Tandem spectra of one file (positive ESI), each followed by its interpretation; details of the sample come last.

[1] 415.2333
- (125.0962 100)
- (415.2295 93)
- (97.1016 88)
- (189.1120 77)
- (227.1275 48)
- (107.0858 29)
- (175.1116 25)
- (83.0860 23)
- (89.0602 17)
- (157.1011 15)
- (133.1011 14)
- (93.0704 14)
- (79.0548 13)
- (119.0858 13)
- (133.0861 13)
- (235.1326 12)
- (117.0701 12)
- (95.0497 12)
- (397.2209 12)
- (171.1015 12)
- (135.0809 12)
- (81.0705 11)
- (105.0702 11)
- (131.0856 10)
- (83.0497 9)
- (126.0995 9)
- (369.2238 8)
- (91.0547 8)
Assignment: Candidate ion formulas, none certain: C21H35O8+ 0.70. Top candidate: [M+H]+ of C21H34O8. If C21H35O8+: fragment formulas: 397.2209 C21H33O7+, 235.1326 C14H19O3+, 227.1275 C12H19O4+, 189.1120 C9H17O4+, 175.1116 C12H15O+, 171.1015 C9H15O3+, 157.1011 C12H13+, 135.0809 C9H11O+, 131.0856 C10H11+, 125.0962 C8H13O+, 119.0858 C9H11+, 117.0701 C9H9+, 107.0858 C8H11+, 105.0702 C8H9+, 97.1016 C7H13+, 95.0497 C6H7O+, 93.0704 C7H9+, 91.0547 C7H7+, 89.0602 C4H9O2+, 83.0860 C6H11+, 83.0497 C5H7O+, 81.0705 C6H9+, 79.0548 C6H7+. RT 4.0 min.

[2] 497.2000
- (497.1973 100) [precursor]
- (115.0756 67) [C6H11O2+]
- (437.1770 59) [C20H30NaO9+ loss of C2H4O2]
- (377.1566 40) [C18H26NaO7+ loss of C4H8O4]
- (89.0602 33) [C4H9O2+]
- (133.0860 23)
- (175.1138 22)
- (117.0911 19) [C6H13O2+]
- (438.1805 17)
- (317.1365 16) [C16H22NaO5+ loss of C6H12O6]
- (87.0446 14) [C4H7O2+]
- (235.1327 14)
- (133.1011 12)
- (97.0652 12) [C6H9O+]
- (439.1904 12)
- (131.0855 10) [C10H11+]
- (117.0700 10) [C9H9+]
- (378.1603 9)
- (81.0704 9) [C6H9+]
- (177.1143 9)
- (95.0496 9) [C6H7O+]
- (105.0702 9) [C8H9+]
- (91.0547 8) [C7H7+]
- (157.1010 8) [C12H13+]
- (379.1697 8)
- (93.0704 8) [C7H9+]
- (175.1347 8)
- (159.1167 7) [C12H15+]
Assignment: Tentative composition C22H34NaO11+. This scan alone may not settle the call. Estimated probability 0.60. RT 4.0 min.

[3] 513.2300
- (513.2291 100) [precursor]
- (89.0602 65) [C4H9O2+]
- (453.2084 45) [C21H34NaO9+ loss of C2H4O2]
- (133.0859 37)
- (83.0497 27) [C5H7O+]
- (131.0703 27) [C6H11O3+]
- (87.0446 23) [C4H7O2+]
- (191.1429 22) [C13H19O+]
- (393.1865 21) [C19H30NaO7+ loss of C4H8O4]
- (177.1118 16)
- (454.2126 16)
- (145.1011 15) [C11H13+]
- (200.2372 14)
- (115.0755 13) [C6H11O2+]
- (147.1167 13) [C11H15+]
- (131.0854 13) [C10H11+]
- (333.1668 13) [C17H26NaO5+ loss of C6H12O6]
- (81.0705 12) [C6H9+]
- (93.0703 11) [C7H9+]
- (105.0702 10) [C8H9+]
- (91.0547 9) [C7H7+]
- (119.0857 9) [C9H11+]
- (107.0858 9) [C8H11+]
- (183.1381 8) [C11H19O2+]
- (173.1322 8) [C13H17+]
- (79.0548 8) [C6H7+]
- (117.0912 8) [C6H13O2+]
- (102.0679 8)
Assignment: Ion C23H38NaO11+, likely [M+Na]+ of C23H38O11; structure open. Estimated probability 0.79. RT 4.0 min.

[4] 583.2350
- (583.2347 100) [precursor]
- (523.2141 53) [C24H36NaO11+ loss of C2H4O2]
- (89.0602 42) [C4H9O2+]
- (143.0855 36) [C11H11+]
- (463.1931 33) [C22H32NaO9+ loss of C4H8O4]
- (133.0859 26)
- (403.1724 22) [C20H28NaO7+ loss of C6H12O6]
- (95.0496 22) [C6H7O+]
- (201.1273 20) [C14H17O+]
- (87.0446 18) [C4H7O2+]
- (524.2178 18)
- (343.1524 14) [C18H24NaO5+]
- (117.0700 14) [C9H9+]
- (81.0704 12) [C6H9+]
- (79.0548 11) [C6H7+]
- (131.0856 10) [C10H11+]
- (159.1166 10) [C12H15+]
- (91.0546 10) [C7H7+]
- (105.0702 10) [C8H9+]
- (464.1962 10)
- (93.0703 9) [C7H9+]
- (283.1300 8) [C16H20NaO3+]
- (177.1143 8)
- (183.1194 8)
- (81.0340 7) [C5H5O+]
- (95.0859 7) [C7H11+]
- (83.0497 7) [C5H7O+]
- (525.2254 6)
Assignment: Ion C26H40NaO13+, likely [M+Na]+ of C26H40O13; structure open. This ion alone may not settle the call. Estimated probability 0.82. RT 4.1 min.

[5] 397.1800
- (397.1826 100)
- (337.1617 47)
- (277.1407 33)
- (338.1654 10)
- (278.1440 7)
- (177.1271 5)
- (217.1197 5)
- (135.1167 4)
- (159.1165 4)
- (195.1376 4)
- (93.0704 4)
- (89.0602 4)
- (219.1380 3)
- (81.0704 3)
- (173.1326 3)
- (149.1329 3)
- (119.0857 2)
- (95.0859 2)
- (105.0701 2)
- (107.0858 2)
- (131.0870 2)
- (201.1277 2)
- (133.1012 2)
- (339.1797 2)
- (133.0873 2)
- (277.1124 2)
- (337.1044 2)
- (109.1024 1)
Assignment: Low-mass fragments fit 173.1326 C13H17+, 159.1165 C12H15+, 149.1329 C11H17+, 135.1167 C10H15+, 119.0857 C9H11+, 93.0704 C7H9+, 89.0602 C4H9O2+, 81.0704 C6H9+. RT 4.1 min.

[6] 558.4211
- (117.0912 100) [C6H13O2+]
- (175.1328 40) [C9H19O3+]
- (233.1745 15) [C12H25O4+]
- (115.0756 9) [C6H11O2+]
- (118.0945 7)
- (176.1362 4)
- (99.0808 4) [C6H11O+]
- (291.2162 4)
- (101.0964 4)
- (541.3945 3)
- (89.0602 2)
- (234.1779 2)
- (447.3466 2)
- (251.1846 2)
- (309.2271 2)
- (133.0860 2)
- (542.3983 1)
- (87.0446 1)
- (367.2687 1)
- (349.2572 1)
- (97.0653 1)
Assignment: [M+NH4]+ of C27H56O10; best candidate, uncertain: PPG (9), CC(O)COC(C)COC(C)COC(C)COC(C)COC(C)COC(C)COC(C)COC(C)CO. Likely class: Organooxygen compounds. Estimated probability 0.67. RT 4.2 min.
Chance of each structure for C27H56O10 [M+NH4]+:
PPG (9), CC(O)COC(C)COC(C)COC(C)COC(C)COC(C)COC(C)COC(C)COC(C)CO, p=0.67
other, p=0.33

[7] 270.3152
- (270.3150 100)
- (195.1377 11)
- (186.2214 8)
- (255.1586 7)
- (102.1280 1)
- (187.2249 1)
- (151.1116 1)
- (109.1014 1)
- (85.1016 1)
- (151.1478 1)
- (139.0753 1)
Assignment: Ion formula C18H40N+; adduct and structure open. RT 4.2 min.

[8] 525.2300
- (525.2283 100) [precursor]
- (465.2088 56) [C22H34NaO9+ loss of C2H4O2]
- (145.1011 45) [C11H13+]
- (405.1877 29) [C20H30NaO7+ loss of C4H8O4]
- (89.0602 28) [C4H9O2+]
- (466.2116 17)
- (133.0860 16)
- (345.1670 15) [C18H26NaO5+ loss of C6H12O6]
- (117.0701 12) [C9H9+]
- (185.1322 11) [C14H17+]
- (227.1637 11)
- (81.0704 10) [C6H9+]
- (203.1427 9) [C14H19O+]
- (285.1458 9) [C16H22NaO3+]
- (105.0702 9) [C8H9+]
- (87.0446 9) [C4H7O2+]
- (91.0547 8) [C7H7+]
- (406.1912 8)
- (143.0855 8) [C11H11+]
- (79.0548 7) [C6H7+]
- (467.2387 7)
- (119.0857 6) [C9H11+]
- (131.0858 6) [C10H11+]
- (93.0703 6) [C7H9+]
- (146.1044 6)
- (133.1010 6)
- (407.2105 5)
- (177.1121 5)
Assignment: Ion C24H38NaO11+, likely [M+Na]+ of C24H38O11; structure open. Estimated probability 0.76. RT 4.2 min.

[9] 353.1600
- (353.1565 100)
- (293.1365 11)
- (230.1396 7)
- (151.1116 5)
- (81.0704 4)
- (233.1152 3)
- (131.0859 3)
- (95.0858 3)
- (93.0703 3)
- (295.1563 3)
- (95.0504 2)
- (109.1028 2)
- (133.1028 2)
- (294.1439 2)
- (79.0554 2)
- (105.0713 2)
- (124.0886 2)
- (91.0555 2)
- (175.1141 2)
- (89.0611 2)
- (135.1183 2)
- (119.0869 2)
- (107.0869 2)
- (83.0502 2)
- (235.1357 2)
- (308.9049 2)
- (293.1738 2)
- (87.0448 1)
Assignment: Low-mass fragments fit 131.0859 C10H11+, 119.0869 C9H11+, 95.0858 C7H11+, 95.0504 C6H7O+, 93.0703 C7H9+, 91.0555 C7H7+, 87.0448 C4H7O2+, 83.0502 C5H7O+, 81.0704 C6H9+, 79.0554 C6H7+. Possible markers: 91.0555 (benzyl or tropylium). RT 4.2 min.

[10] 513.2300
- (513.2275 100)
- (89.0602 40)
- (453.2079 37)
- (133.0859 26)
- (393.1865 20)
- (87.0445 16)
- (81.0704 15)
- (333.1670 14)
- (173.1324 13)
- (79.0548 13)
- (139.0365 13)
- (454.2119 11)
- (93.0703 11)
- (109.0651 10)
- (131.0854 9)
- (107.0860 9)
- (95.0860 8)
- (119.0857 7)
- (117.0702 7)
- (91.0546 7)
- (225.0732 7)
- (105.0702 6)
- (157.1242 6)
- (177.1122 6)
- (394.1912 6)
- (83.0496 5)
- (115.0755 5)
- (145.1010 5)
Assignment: Neutral losses: C2H4O2 to 453.2079, C6H12O6 to 333.1670. Low-mass fragments fit 173.1324 C13H17+, 145.1010 C11H13+, 131.0854 C10H11+, 119.0857 C9H11+, 117.0702 C9H9+, 107.0860 C8H11+, 105.0702 C8H9+, 95.0860 C7H11+, 93.0703 C7H9+, 91.0546 C7H7+, 89.0602 C4H9O2+, 87.0445 C4H7O2+, 81.0704 C6H9+, 79.0548 C6H7+. Possible markers: 91.0546 (benzyl or tropylium), 89.0602 (polyethylene glycol unit). Candidate ion formulas, none certain: C23H38NaO11+ 0.17. RT 4.3 min.

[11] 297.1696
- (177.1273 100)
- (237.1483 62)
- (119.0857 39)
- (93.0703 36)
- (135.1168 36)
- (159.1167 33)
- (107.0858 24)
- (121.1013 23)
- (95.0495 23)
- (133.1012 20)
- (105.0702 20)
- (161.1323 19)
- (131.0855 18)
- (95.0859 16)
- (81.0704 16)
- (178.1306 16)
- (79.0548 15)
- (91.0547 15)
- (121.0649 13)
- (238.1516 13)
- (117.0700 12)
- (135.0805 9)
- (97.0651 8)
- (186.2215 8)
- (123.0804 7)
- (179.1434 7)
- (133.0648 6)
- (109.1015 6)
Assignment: Neutral losses: C2H4O2 to 237.1483, C6H10O5 to 135.1168. Candidate ion formulas, none certain: C16H25O5+ 0.74. If C16H25O5+: fragments: 237.1483 C14H21O3+, 179.1434 C12H19O+, 177.1273 C12H17O+, 161.1323 C12H17+, 159.1167 C12H15+, 135.1168 C10H15+, 135.0805 C9H11O+, 133.0648 C9H9O+, 131.0855 C10H11+, 123.0804 C8H11O+, 121.1013 C9H13+, 121.0649 C8H9O+, 119.0857 C9H11+, 117.0700 C9H9+, 109.1015 C8H13+, 107.0858 C8H11+, 105.0702 C8H9+, 97.0651 C6H9O+, 95.0859 C7H11+, 95.0495 C6H7O+, 93.0703 C7H9+, 91.0547 C7H7+, 81.0704 C6H9+, 79.0548 C6H7+. RT 4.3 min.

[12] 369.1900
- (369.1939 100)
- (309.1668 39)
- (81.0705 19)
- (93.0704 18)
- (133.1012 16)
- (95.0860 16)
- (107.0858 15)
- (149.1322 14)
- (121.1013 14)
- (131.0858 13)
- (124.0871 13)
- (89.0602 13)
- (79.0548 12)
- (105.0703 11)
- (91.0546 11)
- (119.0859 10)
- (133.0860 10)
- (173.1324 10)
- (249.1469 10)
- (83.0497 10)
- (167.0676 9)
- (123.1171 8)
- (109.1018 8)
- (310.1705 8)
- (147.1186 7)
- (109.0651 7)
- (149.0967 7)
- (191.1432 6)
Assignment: Low-mass fragments fit 173.1324 C13H17+, 149.1322 C11H17+, 131.0858 C10H11+, 123.1171 C9H15+, 121.1013 C9H13+, 119.0859 C9H11+, 109.1018 C8H13+, 107.0858 C8H11+, 105.0703 C8H9+, 95.0860 C7H11+, 93.0704 C7H9+, 91.0546 C7H7+, 89.0602 C4H9O2+, 81.0705 C6H9+, 79.0548 C6H7+. Possible markers: 91.0546 (benzyl or tropylium), 89.0602 (polyethylene glycol unit). RT 4.3 min.

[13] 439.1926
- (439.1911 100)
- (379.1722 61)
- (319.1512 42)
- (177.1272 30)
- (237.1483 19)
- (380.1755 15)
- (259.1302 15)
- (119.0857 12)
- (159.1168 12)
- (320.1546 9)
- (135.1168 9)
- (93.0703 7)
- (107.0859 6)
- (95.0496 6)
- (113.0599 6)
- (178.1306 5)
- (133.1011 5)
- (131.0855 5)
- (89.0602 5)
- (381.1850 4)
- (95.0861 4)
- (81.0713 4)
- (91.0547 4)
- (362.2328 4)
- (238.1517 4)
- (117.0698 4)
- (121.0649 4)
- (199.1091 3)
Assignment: Neutral losses: C2H4O2 to 379.1722, C6H12O6 to 259.1302. Low-mass fragments fit 159.1168 C12H15+, 135.1168 C10H15+, 131.0855 C10H11+, 119.0857 C9H11+, 117.0698 C9H9+, 107.0859 C8H11+, 95.0861 C7H11+, 93.0703 C7H9+, 91.0547 C7H7+, 89.0602 C4H9O2+. Candidate ion formulas, none certain: C17H31N2O11+ 0.43. RT 4.3 min.

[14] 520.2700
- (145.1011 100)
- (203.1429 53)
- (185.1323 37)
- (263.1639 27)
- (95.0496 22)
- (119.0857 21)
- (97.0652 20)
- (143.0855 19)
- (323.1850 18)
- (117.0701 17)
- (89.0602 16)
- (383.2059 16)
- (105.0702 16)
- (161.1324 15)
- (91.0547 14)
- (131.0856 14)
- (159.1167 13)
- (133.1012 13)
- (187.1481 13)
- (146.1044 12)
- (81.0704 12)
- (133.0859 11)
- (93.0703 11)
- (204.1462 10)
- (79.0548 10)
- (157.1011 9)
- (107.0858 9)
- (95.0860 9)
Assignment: Low-mass fragments fit 161.1324 C12H17+, 159.1167 C12H15+, 157.1011 C12H13+, 145.1011 C11H13+, 143.0855 C11H11+, 131.0856 C10H11+, 119.0857 C9H11+, 117.0701 C9H9+, 107.0858 C8H11+, 105.0702 C8H9+, 95.0860 C7H11+, 93.0703 C7H9+, 91.0547 C7H7+, 89.0602 C4H9O2+, 81.0704 C6H9+, 79.0548 C6H7+. Possible markers: 89.0602 (polyethylene glycol unit). RT 4.3 min.

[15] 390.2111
- (149.0233 100) [C8H5O3+]
- (133.1012 76)
- (105.0702 38) [C8H9+]
- (193.1223 24) [C12H17O2+ loss of C6H15NO6]
- (91.0547 21) [C7H7+]
- (175.1116 19) [C12H15O+]
- (93.0703 15) [C7H9+]
- (147.1168 15) [C11H15+]
- (211.1326 15) [C12H19O3+ loss of C6H13NO5]
- (253.1431 12) [C14H21O4+ loss of C4H11NO4]
- (167.0338 12) [C8H7O4+]
- (134.1045 10)
- (313.1641 10) [C16H25O6+ loss of C2H7NO2]
- (151.1116 10) [C10H15O+]
- (95.0859 9) [C7H11+]
- (135.1168 8) [C10H15+]
- (119.0857 7) [C9H11+]
- (271.1537 6) [C14H23O5+ loss of C4H9NO3]
- (125.0000 6)
- (107.0859 6) [C8H11+]
- (195.1379 6) [C12H19O2+ loss of C6H13NO6]
- (121.1012 6) [C9H13+]
- (79.0548 6) [C6H7+]
- (131.0856 6) [C10H11+]
- (129.0548 5) [C6H9O3+]
- (109.1015 5) [C8H13+]
- (81.0704 5) [C6H9+]
- (194.1260 4)
Assignment: Ion C18H32NO8+, likely [M+NH4]+ of C18H28O8; structure open. Estimated probability 0.84. RT 4.3 min.

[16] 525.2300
- (525.2286 100) [precursor]
- (465.2087 63) [C22H34NaO9+ loss of C2H4O2]
- (405.1880 46) [C20H30NaO7+ loss of C4H8O4]
- (345.1670 31) [C18H26NaO5+ loss of C6H12O6]
- (145.1011 28) [C11H13+]
- (466.2121 19)
- (467.2275 16)
- (89.0613 14)
- (406.1911 13)
- (95.0507 12)
- (285.1458 11) [C16H22NaO3+]
- (119.0857 10) [C9H11+]
- (185.1325 9) [C14H17+]
- (91.0559 9)
- (407.2050 9)
- (133.0860 9)
- (105.0715 8)
- (143.0855 8) [C11H11+]
- (117.0700 7) [C9H9+]
- (93.0715 7)
- (203.1429 7) [C14H19O+]
- (346.1700 7)
- (81.0715 7)
- (227.1444 7) [C16H19O+]
- (131.0856 6) [C10H11+]
- (95.0871 6)
- (347.1831 6) [C18H28NaO5+ loss of C6H10O6]
- (161.1321 6) [C12H17+]
Assignment: Ion C24H38NaO11+, likely [M+Na]+ of C24H38O11; structure open. Estimated probability 0.75. RT 4.3 min.

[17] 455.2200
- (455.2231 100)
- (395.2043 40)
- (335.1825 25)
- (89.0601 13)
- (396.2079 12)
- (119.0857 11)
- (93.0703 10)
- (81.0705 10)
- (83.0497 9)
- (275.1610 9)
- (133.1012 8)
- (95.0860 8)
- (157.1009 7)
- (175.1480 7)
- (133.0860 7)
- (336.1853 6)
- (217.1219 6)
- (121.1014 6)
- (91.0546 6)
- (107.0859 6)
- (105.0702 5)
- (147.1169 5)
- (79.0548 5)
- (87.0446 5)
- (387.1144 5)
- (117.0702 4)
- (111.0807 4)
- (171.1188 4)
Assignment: Low-mass fragments fit 157.1009 C12H13+, 147.1169 C11H15+, 121.1014 C9H13+, 119.0857 C9H11+, 117.0702 C9H9+, 107.0859 C8H11+, 105.0702 C8H9+, 95.0860 C7H11+, 93.0703 C7H9+, 91.0546 C7H7+, 89.0601 C4H9O2+, 87.0446 C4H7O2+, 81.0705 C6H9+, 79.0548 C6H7+. Possible markers: 91.0546 (benzyl or tropylium), 89.0601 (polyethylene glycol unit). RT 4.3 min.

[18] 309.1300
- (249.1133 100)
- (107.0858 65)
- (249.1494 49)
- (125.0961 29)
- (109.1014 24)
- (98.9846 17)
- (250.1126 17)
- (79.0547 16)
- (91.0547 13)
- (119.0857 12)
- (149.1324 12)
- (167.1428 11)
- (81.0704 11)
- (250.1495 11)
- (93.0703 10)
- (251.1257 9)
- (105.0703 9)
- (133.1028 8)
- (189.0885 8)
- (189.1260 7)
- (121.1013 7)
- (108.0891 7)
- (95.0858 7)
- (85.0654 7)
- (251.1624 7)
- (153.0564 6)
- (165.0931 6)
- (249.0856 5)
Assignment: Low-mass fragments fit 149.1324 C11H17+, 121.1013 C9H13+, 119.0857 C9H11+, 109.1014 C8H13+, 107.0858 C8H11+, 105.0703 C8H9+, 95.0858 C7H11+, 93.0703 C7H9+, 91.0547 C7H7+, 85.0654 C5H9O+, 81.0704 C6H9+, 79.0547 C6H7+. RT 4.3 min.

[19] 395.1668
- (395.1665 100) [precursor]
- (335.1461 45) [C16H24NaO6+ loss of C2H4O2]
- (275.1250 16) [C14H20NaO4+ loss of C4H8O4]
- (101.0601 14) [C5H9O2+]
- (133.1011 13)
- (336.1496 10)
- (105.0702 8) [C8H9+]
- (89.0602 5) [C4H9O2+]
- (91.0547 5) [C7H7+]
- (215.1041 5) [C12H16NaO2+ loss of C6H12O6]
- (337.2033 5)
- (87.0446 4) [C4H7O2+]
- (95.0859 4) [C7H11+]
- (337.1646 4)
- (93.0704 4) [C7H9+]
- (175.1117 3) [C12H15O+]
- (151.1119 3) [C10H15O+]
- (133.0860 3)
- (81.0704 3) [C6H9+]
- (276.1285 3)
- (97.1014 3) [C7H13+]
- (193.1227 3) [C12H17O2+]
- (335.1085 3) [C15H20NaO7+ loss of C3H8O]
- (107.0858 3) [C8H11+]
- (119.0858 2) [C9H11+]
- (131.0855 2) [C10H11+]
- (79.0555 2) [C6H7+]
- (147.1185 2)
Assignment: Ion C18H28NaO8+, likely [M+Na]+ of C18H28O8; structure open. This scan alone may not settle the call. Estimated probability 0.84. RT 4.3 min.

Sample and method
Organism: Homo sapiens
Mass spectrometer: Q Exactive
Preparation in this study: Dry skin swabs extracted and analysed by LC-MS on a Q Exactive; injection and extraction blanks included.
Sample: time: 2 days since placement; clinical group: pre rupture; material: skin swab, left hip (dry swab)
Project: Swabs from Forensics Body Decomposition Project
